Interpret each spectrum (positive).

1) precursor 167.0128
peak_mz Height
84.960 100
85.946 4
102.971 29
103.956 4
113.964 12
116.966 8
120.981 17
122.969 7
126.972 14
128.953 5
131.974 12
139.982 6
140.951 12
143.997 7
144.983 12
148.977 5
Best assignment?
Reads as inorganic or metal-containing ion. Confidence 0.80. Retention 11.3 min.

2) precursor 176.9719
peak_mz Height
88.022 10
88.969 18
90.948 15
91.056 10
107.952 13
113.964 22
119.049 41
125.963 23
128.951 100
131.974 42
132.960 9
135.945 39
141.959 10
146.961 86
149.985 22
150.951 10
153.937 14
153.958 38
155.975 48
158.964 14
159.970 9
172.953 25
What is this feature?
Reads as inorganic or metal-containing ion. Confidence 0.80. Retention 11.3 min.

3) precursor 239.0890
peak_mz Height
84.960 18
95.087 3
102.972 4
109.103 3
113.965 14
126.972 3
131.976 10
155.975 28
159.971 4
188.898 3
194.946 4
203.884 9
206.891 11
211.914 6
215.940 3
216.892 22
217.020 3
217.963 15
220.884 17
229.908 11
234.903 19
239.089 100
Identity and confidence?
Reads as inorganic or metal-containing ion. A better scan would help confirm this. Confidence 0.78. Retention 11.3 min.

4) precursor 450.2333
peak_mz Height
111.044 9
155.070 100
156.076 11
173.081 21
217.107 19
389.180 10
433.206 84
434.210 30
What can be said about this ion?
[M+NH4]+ of C20H32O10, probably 1,4,7,14,17,20-hexaoxacyclohexacosane-8,13,21,26-tetrone, O=C1CCCCC(=O)OCCOCCOC(=O)CCCCC(=O)OCCOCCO1. Class: Carboxylic acids and derivatives. Confidence 0.74. Retention 11.4 min.
Chance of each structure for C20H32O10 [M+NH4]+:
  0.74 1,4,7,14,17,20-hexaoxacyclohexacosane-8,13,21,26-tetrone, O=C1CCCCC(=O)OCCOCCOC(=O)CCCCC(=O)OCCOCCO1
  0.26 none of these
Peaks:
  m/z 433.206 C20H33O10+ (loss of NH3)
  m/z 389.180 C18H29O9+ (loss of C2H7NO)
  m/z 217.107 C10H17O5+
  m/z 173.081 C8H13O4+
  m/z 111.044 C6H7O2+

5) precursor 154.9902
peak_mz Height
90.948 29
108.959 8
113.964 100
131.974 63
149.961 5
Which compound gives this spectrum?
Reads as inorganic or metal-containing ion. Confidence 0.80. Retention 11.4 min.

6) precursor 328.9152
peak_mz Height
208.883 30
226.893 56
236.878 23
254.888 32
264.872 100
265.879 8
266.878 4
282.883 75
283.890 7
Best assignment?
Reads as inorganic or metal-containing ion. Confidence 0.80. Retention 11.4 min.

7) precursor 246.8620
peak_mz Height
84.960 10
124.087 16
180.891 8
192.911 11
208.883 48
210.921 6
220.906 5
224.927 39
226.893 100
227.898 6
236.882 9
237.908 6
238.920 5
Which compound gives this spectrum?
Reads as inorganic or metal-containing ion. Confidence 0.80. Retention 11.4 min.

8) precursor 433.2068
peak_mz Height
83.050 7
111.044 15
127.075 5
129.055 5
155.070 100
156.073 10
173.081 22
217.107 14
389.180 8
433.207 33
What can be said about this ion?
[M+H]+ of C20H32O10; best candidate, uncertain: 1,4,7,14,17,20-hexaoxacyclohexacosane-8,13,21,26-tetrone, O=C1CCCCC(=O)OCCOCCOC(=O)CCCCC(=O)OCCOCCO1. Class: Carboxylic acids and derivatives. Confidence 0.67. Retention 11.4 min.
Chance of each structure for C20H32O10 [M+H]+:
  0.67 1,4,7,14,17,20-hexaoxacyclohexacosane-8,13,21,26-tetrone, O=C1CCCCC(=O)OCCOCCOC(=O)CCCCC(=O)OCCOCCO1
  0.33 none of these
Peaks:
  m/z 433.207 precursor
  m/z 389.180 C18H29O9+ (loss of C2H4O)
  m/z 217.107 C10H17O5+
  m/z 173.081 C8H13O4+
  m/z 129.055 C6H9O3+
  m/z 127.075 C7H11O2+
  m/z 111.044 C6H7O2+
  m/z 83.050 C5H7O+

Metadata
Sample origin: Homo sapiens
Mass spectrometer: Q Exactive
Preparation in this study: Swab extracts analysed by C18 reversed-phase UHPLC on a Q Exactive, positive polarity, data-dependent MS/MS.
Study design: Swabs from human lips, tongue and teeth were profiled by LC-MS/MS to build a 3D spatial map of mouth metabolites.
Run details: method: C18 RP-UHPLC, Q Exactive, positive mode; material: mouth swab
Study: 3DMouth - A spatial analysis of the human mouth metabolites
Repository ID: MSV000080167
